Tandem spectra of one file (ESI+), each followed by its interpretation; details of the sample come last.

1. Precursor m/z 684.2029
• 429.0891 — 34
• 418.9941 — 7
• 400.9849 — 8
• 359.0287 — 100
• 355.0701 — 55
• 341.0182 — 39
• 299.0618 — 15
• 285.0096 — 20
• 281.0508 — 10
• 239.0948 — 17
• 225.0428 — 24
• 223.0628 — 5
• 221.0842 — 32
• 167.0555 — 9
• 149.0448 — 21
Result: Likely siloxane background ion. Estimated probability 0.95. Elutes at 2.3 min.

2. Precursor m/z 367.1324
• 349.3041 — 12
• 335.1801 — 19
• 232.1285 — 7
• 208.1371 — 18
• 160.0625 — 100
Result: Tentatively COC(=O)C(NC(=O)Cc1ccccc1)C1NC(C(=O)O)C(C)(C)S1 (C17H22N2O5S, [M+H]+). This scan alone may not settle the call. Estimated probability 0.67. Elutes at 3.0 min.
Peak assignments: 160.0625 C9H8N2O+•
Candidates for C17H22N2O5S [M+H]+, with the chance of each: COC(=O)C(NC(=O)Cc1ccccc1)C1NC(C(=O)O)C(C)(C)S1 0.67; other 0.33

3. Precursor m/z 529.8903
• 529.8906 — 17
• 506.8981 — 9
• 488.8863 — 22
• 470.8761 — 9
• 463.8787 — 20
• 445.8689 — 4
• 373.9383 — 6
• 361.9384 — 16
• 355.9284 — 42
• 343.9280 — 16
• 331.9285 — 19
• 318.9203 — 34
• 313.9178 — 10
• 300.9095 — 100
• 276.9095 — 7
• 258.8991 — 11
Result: Likely inorganic or metal-containing ion. Estimated probability 0.80. Elutes at 2.7 min.

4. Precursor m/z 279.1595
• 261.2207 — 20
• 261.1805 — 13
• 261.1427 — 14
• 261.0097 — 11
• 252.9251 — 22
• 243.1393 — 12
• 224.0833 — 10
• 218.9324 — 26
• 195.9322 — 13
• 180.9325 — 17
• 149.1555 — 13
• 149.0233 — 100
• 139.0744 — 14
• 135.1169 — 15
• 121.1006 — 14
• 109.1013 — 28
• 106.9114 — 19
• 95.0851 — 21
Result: C16H23O4+; most likely C16H22O4 as [M+H]+. No structure assigned. Class: Benzene and substituted derivatives. Estimated probability 0.86. Elutes at 1.3 min.
Peak assignments: 95.0851 C7H11+; 109.1013 C8H13+; 121.1006 C9H13+; 135.1169 C10H15+; 139.0744 C8H11O2+; 149.0233 C8H5O3+; 243.1393 C16H19O2+ loss of 2 H2O
Candidates for C16H22O4 [M+H]+, with the chance of each: Dibutyl phthalate, CCCCOC(=O)c1ccccc1C(=O)OCCCC 0.13; other 0.87

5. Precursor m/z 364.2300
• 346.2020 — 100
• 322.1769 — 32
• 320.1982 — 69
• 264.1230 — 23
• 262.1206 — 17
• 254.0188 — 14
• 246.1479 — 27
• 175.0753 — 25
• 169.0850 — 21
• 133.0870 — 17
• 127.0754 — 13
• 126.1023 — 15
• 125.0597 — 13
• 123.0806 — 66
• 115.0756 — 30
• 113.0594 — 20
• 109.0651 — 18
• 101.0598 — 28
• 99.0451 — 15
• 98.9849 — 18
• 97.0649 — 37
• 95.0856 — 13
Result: Small ions: 99.0451 C5H7O2+, 95.0856 C7H11+. Elutes at 2.8 min.

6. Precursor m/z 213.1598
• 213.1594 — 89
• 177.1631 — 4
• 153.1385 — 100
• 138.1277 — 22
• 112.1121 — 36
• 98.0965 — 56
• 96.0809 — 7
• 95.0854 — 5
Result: C11H21N2O2+; most likely C11H20N2O2 as [M+H]+. No structure assigned. Estimated probability 0.89. Elutes at 1.8 min.
Peak assignments: 95.0854 C7H11+; 96.0809 C6H10N+; 98.0965 C6H12N+; 112.1121 C7H14N+; 138.1277 C9H16N+ loss of C2H5NO2; 153.1385 C9H17N2+ loss of C2H4O2; 213.1594 C11H21N2O2+ precursor

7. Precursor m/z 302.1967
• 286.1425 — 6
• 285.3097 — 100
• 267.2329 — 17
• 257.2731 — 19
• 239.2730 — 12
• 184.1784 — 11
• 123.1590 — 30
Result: Ion formula C15H28NO5+; adduct and structure open. This scan alone may not settle the call. Some main peaks are unassigned, so the spectrum may be mixed. Elutes at 2.8 min.

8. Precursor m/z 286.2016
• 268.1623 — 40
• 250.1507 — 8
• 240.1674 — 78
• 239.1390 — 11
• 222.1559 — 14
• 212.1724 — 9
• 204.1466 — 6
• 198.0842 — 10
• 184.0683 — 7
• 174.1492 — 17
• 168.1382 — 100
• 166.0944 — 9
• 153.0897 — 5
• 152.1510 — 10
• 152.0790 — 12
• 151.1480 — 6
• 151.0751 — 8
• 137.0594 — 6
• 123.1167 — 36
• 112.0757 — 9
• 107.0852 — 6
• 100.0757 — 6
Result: Tentative composition C15H28NO4+. This scan alone may not settle the call. Elutes at 2.8 min.

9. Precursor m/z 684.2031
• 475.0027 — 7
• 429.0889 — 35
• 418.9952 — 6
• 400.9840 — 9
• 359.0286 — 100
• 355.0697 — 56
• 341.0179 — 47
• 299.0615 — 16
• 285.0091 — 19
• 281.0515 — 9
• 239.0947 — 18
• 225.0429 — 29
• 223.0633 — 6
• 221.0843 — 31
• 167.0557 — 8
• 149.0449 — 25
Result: Likely siloxane background ion. Estimated probability 0.95. Elutes at 1.2 min.

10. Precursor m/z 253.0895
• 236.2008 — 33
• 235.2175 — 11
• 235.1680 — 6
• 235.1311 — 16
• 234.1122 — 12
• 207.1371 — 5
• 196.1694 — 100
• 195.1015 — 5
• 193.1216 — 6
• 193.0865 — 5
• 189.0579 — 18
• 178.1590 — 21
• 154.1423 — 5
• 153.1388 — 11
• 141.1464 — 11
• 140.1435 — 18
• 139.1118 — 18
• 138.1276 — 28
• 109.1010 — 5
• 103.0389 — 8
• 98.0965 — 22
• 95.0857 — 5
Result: Small ions: 109.1010 C8H13+, 103.0389 C4H7O3+, 95.0857 C7H11+. Elutes at 2.7 min.

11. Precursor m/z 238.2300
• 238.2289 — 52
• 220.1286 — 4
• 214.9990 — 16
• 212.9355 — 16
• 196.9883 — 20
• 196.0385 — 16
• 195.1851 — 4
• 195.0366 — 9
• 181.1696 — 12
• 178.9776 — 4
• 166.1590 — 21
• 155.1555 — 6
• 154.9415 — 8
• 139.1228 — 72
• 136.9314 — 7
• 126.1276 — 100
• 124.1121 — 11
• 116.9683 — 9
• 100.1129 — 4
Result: Small ions: 155.1555 C9H19N2+. Elutes at 0.8 min.

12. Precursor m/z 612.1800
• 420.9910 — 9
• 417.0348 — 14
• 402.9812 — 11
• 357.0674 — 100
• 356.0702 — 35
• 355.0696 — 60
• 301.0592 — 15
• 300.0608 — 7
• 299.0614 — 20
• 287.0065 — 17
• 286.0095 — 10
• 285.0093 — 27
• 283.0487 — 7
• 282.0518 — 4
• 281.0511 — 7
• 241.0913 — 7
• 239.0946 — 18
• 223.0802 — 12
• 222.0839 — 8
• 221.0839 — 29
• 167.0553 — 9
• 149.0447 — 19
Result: Likely siloxane background ion. This scan alone may not settle the call. Estimated probability 0.86. Elutes at 1.3 min.

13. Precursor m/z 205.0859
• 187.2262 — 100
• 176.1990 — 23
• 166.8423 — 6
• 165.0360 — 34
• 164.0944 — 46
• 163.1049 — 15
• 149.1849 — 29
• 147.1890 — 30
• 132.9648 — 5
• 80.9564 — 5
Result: Tentative composition C12H13O3+. This ion alone may not settle the call. Some main peaks are unassigned, so the spectrum may be mixed. Elutes at 2.2 min.

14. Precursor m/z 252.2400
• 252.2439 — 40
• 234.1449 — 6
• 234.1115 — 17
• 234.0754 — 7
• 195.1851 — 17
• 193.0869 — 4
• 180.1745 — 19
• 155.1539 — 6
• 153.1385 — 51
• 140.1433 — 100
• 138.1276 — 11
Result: C15H30N3+; most likely C15H29N3 as [M+H]+. No structure assigned. Estimated probability 0.74. Elutes at 2.7 min.
Peak assignments: 138.1276 C9H16N+; 140.1433 C9H18N+; 153.1385 C9H17N2+ loss of C6H13N; 155.1539 C9H19N2+ loss of C6H11N; 180.1745 C12H22N+ loss of C3H8N2; 195.1851 C12H23N2+ loss of C3H7N; 252.2439 C15H30N3+ precursor

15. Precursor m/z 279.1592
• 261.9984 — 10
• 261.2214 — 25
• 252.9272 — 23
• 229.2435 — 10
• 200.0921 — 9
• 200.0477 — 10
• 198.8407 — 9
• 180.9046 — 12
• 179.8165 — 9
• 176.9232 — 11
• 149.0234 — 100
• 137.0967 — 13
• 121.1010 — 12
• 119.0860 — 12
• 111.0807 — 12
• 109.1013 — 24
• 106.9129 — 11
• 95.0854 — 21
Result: C16H23O4+; most likely C16H22O4 as [M+H]+. No structure assigned. Class: Benzene and substituted derivatives. Estimated probability 0.88. Elutes at 2.4 min.
Peak assignments: 95.0854 C7H11+; 109.1013 C8H13+; 111.0807 C7H11O+; 119.0860 C9H11+; 121.1010 C9H13+; 137.0967 C9H13O+; 149.0234 C8H5O3+

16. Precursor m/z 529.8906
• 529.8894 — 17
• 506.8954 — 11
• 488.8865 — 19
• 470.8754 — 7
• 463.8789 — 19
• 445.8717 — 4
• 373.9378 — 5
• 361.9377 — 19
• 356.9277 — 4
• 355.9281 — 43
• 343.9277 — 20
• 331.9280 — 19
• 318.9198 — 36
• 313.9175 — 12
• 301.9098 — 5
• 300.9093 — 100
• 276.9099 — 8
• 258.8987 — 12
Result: Likely inorganic or metal-containing ion. Estimated probability 0.80. Elutes at 1.6 min.

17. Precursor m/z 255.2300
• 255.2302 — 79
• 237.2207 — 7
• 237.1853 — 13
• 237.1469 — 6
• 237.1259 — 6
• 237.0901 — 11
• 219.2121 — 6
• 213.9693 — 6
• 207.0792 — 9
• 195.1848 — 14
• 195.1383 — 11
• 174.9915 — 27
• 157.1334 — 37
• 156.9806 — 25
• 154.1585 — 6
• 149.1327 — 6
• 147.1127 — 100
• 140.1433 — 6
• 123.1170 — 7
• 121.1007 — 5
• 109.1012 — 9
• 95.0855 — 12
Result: Small ions: 109.1012 C8H13+, 95.0855 C7H11+. Elutes at 2.6 min.

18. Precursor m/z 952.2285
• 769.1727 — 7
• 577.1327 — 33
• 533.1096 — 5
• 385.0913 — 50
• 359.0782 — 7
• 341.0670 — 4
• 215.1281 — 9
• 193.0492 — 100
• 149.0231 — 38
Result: C48H42NO20+; most likely C48H38O20 as [M+NH4]+. No structure assigned. Estimated probability 0.76. Elutes at 3.0 min.
Peak assignments: 149.0231 C8H5O3+; 193.0492 C10H9O4+; 215.1281 C11H19O4+; 341.0670 C18H13O7+; 359.0782 C18H15O8+; 385.0913 C20H17O8+; 533.1096 C28H21O11+; 577.1327 C30H25O12+
Candidates for C48H38O20 [M+NH4]+, with the chance of each: O=C(O)c1ccc(C(=O)OCCOC(=O)c2ccc(C(=O)OCCOC(=O)c3ccc(C(=O)OCCOC(=O)c4ccc(C(=O)OCCOC(=O)c5ccc(C(=O)O)cc5)cc4)cc3)cc2)cc1 (in silico) 0.14; O=C(O)c1ccccc1C(=O)OCCOC(=O)c1ccccc1C(=O)OCCOC(=O)c1ccccc1C(=O)OCCOC(=O)c1ccccc1C(=O)OCCOC(=O)c1ccccc1C(=O)O (in silico) 0.05; other 0.81

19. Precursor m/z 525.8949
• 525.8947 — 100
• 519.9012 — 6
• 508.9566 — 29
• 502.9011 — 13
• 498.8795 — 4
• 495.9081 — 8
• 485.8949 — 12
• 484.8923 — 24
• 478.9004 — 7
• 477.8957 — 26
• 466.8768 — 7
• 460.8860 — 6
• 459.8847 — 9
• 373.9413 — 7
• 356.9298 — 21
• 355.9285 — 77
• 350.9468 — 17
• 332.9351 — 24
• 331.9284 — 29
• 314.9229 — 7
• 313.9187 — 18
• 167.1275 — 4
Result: Likely inorganic or metal-containing ion. Estimated probability 0.80. Elutes at 1.7 min.

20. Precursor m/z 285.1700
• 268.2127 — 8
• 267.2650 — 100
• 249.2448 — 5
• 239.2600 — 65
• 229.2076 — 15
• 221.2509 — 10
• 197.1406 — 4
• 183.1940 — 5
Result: Ion formula C15H25O5+; adduct and structure open. This scan alone may not settle the call. Some main peaks are unassigned, so the spectrum may be mixed. Elutes at 2.9 min.

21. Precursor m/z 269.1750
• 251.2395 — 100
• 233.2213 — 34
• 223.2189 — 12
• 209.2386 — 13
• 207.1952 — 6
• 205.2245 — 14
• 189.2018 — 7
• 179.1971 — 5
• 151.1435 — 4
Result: Ion formula C15H25O4+; adduct and structure open. This scan alone may not settle the call. Some main peaks are unassigned, so the spectrum may be mixed. Elutes at 2.8 min.

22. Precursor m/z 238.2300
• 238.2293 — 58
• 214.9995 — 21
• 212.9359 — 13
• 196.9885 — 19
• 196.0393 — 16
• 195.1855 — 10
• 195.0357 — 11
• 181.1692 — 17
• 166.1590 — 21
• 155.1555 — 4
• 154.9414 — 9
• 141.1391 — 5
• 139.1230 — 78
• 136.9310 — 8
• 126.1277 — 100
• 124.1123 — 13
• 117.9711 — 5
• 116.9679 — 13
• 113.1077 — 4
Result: Small ions: 124.1123 C8H14N+. Elutes at 1.9 min.

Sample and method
Organism: Homo sapiens
Acquired on: LTQ Orbitrap Velos
This injection: treatment: icMERS-CoV infection; time: 48 h; method: lipidomics LC-MS/MS positive mode, HSS T3 column, LTQ Orbitrap Velos; material: primary human airway epithelial cells
Study: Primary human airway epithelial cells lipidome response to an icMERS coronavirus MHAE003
